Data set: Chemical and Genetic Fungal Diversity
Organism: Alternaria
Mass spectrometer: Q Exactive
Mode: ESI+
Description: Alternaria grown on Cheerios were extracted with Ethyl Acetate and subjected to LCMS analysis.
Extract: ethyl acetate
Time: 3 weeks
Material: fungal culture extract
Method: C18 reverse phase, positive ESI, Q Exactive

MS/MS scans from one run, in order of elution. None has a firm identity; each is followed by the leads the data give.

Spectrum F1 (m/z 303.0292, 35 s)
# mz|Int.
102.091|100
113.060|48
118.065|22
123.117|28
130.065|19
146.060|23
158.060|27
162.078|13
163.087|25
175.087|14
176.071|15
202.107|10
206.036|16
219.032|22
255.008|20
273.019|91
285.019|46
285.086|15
Likely formula C12H12Cl2N2O3 ([M+H]+, ion C12H13Cl2N2O3+). Estimated probability 0.89.
Peak formulas, by exact mass: m/z 113.060 C6H9O2+ (C6H4Cl2N2O lost); m/z 118.065 C8H8N+ (C4H5Cl2NO3 lost); m/z 130.065 C9H8N+ (C3H5Cl2NO3 lost); m/z 146.060 C9H8NO+ (C3H5Cl2NO2 lost); m/z 158.060 C10H8NO+ (C2H5Cl2NO2 lost); m/z 162.078 C9H10N2O+•; m/z 163.087 C9H11N2O+ (C3H2Cl2O2 lost); m/z 175.087 C10H11N2O+ (C2H2Cl2O2 lost); m/z 176.071 C10H10NO2+ (C2H3Cl2NO lost); m/z 206.036 C11H9ClNO+ (CH4ClNO2 lost); m/z 219.032 C11H8ClN2O+ (CH5ClO2 lost); m/z 255.008 C11H9Cl2N2O+ (CH4O2 lost); m/z 273.019 C11H11Cl2N2O2+ (CH2O lost); m/z 285.019 C12H11Cl2N2O2+ (H2O lost)

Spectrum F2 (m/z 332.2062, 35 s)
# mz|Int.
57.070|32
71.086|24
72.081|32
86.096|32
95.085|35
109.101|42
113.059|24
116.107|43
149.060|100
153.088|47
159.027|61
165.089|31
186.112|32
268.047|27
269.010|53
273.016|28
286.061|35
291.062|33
Ion formula probably C16H30NO6+. Estimated probability 0.59.
Peak formulas, by exact mass: m/z 57.070 C4H9+; m/z 71.086 C5H11+; m/z 95.085 C7H11+; m/z 109.101 C8H13+; m/z 113.059 C6H9O2+; m/z 149.060 C9H9O2+ (C7H21NO4 lost); m/z 186.112 C9H16NO3+ (C7H14O3 lost)

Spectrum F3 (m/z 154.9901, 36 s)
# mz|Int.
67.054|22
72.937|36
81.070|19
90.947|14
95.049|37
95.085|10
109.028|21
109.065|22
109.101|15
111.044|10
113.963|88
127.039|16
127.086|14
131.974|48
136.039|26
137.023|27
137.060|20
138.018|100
Reads as iron adduct ion (FeC4H7N2O+). Estimated probability 0.92.

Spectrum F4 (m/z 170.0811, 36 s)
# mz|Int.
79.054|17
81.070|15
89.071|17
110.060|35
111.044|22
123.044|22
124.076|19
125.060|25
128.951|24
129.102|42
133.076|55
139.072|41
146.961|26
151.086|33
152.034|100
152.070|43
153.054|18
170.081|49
The ion is C8H12NO3+.

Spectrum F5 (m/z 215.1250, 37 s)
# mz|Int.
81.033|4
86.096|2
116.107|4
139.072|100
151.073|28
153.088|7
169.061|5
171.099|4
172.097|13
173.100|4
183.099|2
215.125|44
Tentatively 2-N,4-N-bis(methoxymethyl)-1,3,5-triazine-2,4,6-triamine, COCNc1nc(N)nc(NCOC)n1 (C7H14N6O2, [M+H]+). Class: Triazines. Estimated probability 0.66.
Structure candidates for C7H14N6O2 [M+H]+, most likely first: 2-N,4-N-bis(methoxymethyl)-1,3,5-triazine-2,4,6-triamine, COCNc1nc(N)nc(NCOC)n1 (0.66); 2-N,2-N-bis(methoxymethyl)-1,3,5-triazine-2,4,6-triamine, COCN(COC)c1nc(N)nc(N)n1 (0.10); something else (0.24)

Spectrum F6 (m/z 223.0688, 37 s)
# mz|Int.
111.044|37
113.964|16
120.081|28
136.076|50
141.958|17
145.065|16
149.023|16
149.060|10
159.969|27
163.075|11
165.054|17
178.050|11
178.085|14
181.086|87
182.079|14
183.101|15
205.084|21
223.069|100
The ion is C8H12N2NaO4+. This ion alone may not settle the call.

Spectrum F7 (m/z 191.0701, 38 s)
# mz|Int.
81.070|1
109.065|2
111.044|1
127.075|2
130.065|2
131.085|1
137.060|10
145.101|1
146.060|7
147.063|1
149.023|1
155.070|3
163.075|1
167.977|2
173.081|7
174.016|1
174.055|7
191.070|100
Ion formula probably C11H11O3+. Possibly formed in the source.

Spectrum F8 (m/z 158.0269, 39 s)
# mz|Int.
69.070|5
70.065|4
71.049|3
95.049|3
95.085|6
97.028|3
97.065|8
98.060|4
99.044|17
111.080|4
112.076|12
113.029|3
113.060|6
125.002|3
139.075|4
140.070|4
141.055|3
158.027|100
Ion formula probably C6H8NO2S+. This spectrum alone may not be enough to confirm it.

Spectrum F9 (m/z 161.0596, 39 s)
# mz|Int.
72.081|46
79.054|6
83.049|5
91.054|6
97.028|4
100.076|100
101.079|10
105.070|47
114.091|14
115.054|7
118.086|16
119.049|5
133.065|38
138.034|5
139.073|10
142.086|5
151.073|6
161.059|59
The ion is C10H9O2+. Possibly formed in the source. Some main peaks are unassigned, so the spectrum may be mixed.

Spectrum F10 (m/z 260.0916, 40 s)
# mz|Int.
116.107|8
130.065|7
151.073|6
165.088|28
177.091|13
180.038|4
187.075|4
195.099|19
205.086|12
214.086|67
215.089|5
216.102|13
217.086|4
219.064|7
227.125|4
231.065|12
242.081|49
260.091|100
Likely formula C14H13NO4 ([M+H]+, ion C14H14NO4+). Estimated probability 0.84.
Peak formulas, by exact mass: m/z 130.065 C9H8N+ (C5H6O4 lost); m/z 177.091 C11H13O2+ (C3HNO2 lost); m/z 187.075 C12H11O2+ (C2H3NO2 lost); m/z 205.086 C12H13O3+ (C2HNO lost); m/z 214.086 C13H12NO2+ (CH2O2 lost); m/z 216.102 C13H14NO2+ (CO2 lost); m/z 217.086 C13H13O3+ (HNCO lost); m/z 231.065 C13H11O4+ (CH3N lost); m/z 242.081 C14H12NO3+ (H2O lost); m/z 260.091 C14H14NO4+ (precursor)

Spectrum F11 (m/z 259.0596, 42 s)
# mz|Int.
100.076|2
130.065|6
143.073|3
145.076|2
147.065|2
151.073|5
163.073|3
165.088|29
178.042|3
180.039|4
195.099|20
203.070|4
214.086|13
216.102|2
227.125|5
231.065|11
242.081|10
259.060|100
The ion is C14H11O5+. A better scan would help confirm this.

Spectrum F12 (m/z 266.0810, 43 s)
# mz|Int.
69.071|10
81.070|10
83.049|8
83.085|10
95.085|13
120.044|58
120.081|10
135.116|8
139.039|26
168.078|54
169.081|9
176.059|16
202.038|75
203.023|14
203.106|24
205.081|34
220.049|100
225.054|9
Fragments with one fitting formula: 83.085 C6H11+, 83.049 C5H7O+, 81.070 C6H9+.

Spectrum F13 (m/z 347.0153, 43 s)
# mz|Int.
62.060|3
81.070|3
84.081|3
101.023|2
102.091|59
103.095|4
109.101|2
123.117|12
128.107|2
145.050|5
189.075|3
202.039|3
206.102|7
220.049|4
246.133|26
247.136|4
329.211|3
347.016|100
Fragments with one fitting formula: 145.050 C6H9O4+, 123.117 C9H15+, 102.091 C5H12NO+, 81.070 C6H9+, 62.060 C2H8NO+.

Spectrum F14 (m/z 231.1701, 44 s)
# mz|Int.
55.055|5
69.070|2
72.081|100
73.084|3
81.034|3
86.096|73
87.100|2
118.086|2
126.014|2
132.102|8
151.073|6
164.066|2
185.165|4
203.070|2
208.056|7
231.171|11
Likely formula C11H22N2O3 ([M+H]+, ion C11H23N2O3+). Class: Carboxylic acids and derivatives. Estimated probability 0.98.
Peak formulas, by exact mass: m/z 55.055 C4H7+ (C7H16N2O3 lost); m/z 72.081 C4H10N+ (C7H13NO3 lost); m/z 86.096 C5H12N+ (C6H11NO3 lost); m/z 132.102 C6H14NO2+ (C5H9NO lost); m/z 231.171 C11H23N2O3+ (precursor)
Structure candidates for C11H22N2O3 [M+H]+, most likely first: Valylleucine, CC(C)CC(NC(=O)C(N)C(C)C)C(=O)O (0.14); ValylIsoleucine, CCC(C)C(NC(=O)C(N)C(C)C)C(=O)O (0.06); something else (0.80)

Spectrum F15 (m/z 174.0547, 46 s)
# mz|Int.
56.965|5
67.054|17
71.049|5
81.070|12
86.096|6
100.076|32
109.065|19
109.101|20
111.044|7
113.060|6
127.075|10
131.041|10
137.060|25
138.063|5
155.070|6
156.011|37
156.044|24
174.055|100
Likely formula C10H7NO2 ([M+H]+, ion C10H8NO2+).
